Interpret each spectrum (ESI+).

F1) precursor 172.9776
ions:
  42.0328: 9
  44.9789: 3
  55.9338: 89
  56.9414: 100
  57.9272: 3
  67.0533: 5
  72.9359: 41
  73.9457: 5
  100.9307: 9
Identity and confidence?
Likely inorganic or metal-containing ion. tR 245 s.

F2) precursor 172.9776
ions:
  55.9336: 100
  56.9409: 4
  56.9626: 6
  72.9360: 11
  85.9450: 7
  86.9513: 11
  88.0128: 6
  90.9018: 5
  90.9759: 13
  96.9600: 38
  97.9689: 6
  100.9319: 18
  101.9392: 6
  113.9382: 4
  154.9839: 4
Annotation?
Likely inorganic or metal-containing ion. tR 243 s.

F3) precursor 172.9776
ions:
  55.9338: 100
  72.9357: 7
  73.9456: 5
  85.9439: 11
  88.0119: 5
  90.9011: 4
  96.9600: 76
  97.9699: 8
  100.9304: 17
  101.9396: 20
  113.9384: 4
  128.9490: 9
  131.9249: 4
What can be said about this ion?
Likely inorganic or metal-containing ion. tR 238 s.

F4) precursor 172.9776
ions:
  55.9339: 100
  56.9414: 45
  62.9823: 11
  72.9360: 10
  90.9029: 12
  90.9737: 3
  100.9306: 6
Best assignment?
Likely inorganic or metal-containing ion. tR 234 s.

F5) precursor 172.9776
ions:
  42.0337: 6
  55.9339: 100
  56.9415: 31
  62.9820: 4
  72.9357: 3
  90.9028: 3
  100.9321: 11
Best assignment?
Likely inorganic or metal-containing ion. tR 236 s.

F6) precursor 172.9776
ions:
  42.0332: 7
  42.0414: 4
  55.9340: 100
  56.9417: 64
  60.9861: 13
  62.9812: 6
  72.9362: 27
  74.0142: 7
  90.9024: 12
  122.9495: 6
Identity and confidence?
Likely inorganic or metal-containing ion. tR 242 s.

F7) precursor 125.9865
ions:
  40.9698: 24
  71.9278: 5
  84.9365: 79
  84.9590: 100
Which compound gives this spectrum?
Likely inorganic or metal-containing ion. tR 237 s.

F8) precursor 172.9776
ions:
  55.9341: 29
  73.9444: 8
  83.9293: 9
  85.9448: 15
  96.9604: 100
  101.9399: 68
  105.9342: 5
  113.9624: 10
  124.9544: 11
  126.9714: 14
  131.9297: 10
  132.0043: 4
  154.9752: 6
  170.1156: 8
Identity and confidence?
Likely inorganic or metal-containing ion. tR 241 s.

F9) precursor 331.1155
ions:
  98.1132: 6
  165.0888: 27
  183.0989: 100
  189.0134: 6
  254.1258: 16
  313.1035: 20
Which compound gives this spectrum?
Neutral losses: H2O to 313.1035. Ranked ion formulas (unconfirmed): C16H20NaO6+, score 0.18. tR 243 s.

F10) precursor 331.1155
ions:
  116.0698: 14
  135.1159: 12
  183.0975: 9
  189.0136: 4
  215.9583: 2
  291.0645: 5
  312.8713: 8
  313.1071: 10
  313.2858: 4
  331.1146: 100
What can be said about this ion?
Fragments with one fitting formula: 135.1159 C10H15+, 116.0698 C5H10NO2+. tR 243 s.

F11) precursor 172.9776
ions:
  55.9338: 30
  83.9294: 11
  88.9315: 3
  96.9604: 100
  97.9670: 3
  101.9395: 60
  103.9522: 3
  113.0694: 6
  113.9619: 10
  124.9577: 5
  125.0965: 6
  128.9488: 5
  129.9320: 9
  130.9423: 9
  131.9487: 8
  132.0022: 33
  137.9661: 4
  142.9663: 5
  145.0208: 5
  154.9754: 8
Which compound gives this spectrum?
Likely inorganic or metal-containing ion. tR 236 s.

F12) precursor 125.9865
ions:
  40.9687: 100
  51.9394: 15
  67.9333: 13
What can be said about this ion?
Likely inorganic or metal-containing ion. tR 237 s.

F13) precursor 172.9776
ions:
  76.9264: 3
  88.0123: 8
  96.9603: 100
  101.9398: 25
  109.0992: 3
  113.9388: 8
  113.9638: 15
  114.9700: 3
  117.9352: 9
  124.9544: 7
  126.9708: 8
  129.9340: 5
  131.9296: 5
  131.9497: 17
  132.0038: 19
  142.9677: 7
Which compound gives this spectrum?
Likely inorganic or metal-containing ion. tR 240 s.

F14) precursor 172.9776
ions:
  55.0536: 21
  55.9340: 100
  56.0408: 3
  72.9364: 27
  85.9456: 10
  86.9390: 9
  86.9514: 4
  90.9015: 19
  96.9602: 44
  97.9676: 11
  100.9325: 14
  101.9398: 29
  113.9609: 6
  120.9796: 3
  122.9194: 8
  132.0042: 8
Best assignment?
Likely inorganic or metal-containing ion. tR 242 s.

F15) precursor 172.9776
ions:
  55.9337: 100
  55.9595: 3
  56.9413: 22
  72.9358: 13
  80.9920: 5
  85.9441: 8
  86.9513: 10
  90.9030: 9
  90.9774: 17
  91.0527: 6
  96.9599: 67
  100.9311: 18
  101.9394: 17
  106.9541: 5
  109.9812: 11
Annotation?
Likely inorganic or metal-containing ion. tR 245 s.

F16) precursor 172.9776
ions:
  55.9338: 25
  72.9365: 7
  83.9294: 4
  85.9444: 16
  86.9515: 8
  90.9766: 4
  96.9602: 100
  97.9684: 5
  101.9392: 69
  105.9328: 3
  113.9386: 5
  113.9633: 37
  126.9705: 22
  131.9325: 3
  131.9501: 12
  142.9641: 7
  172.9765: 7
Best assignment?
Likely inorganic or metal-containing ion. tR 245 s.

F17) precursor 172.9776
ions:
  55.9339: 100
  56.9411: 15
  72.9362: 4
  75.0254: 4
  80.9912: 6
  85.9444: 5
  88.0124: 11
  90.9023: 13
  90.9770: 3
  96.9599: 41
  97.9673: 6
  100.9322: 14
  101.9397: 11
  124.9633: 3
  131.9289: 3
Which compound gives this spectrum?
Likely inorganic or metal-containing ion. tR 240 s.

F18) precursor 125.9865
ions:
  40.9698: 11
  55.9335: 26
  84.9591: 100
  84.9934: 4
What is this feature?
Likely inorganic or metal-containing ion. tR 239 s.

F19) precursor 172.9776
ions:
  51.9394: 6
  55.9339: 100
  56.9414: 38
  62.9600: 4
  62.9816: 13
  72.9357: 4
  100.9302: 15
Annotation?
Likely inorganic or metal-containing ion. tR 238 s.

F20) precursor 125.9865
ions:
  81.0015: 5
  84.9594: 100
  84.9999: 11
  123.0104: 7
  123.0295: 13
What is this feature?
Likely inorganic or metal-containing ion. A better scan would help confirm this. tR 242 s.

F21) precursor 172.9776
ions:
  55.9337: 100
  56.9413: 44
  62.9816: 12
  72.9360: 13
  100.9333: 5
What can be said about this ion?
Likely inorganic or metal-containing ion. tR 243 s.

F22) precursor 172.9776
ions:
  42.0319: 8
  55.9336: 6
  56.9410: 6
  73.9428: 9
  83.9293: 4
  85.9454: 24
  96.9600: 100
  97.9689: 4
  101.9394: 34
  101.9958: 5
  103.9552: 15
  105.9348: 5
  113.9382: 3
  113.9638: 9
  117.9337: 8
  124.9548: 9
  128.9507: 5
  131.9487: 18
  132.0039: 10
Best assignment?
Likely inorganic or metal-containing ion. tR 243 s.

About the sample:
Acquired on: 6545 Q-TOF LC/MS
Run type: blank
Project: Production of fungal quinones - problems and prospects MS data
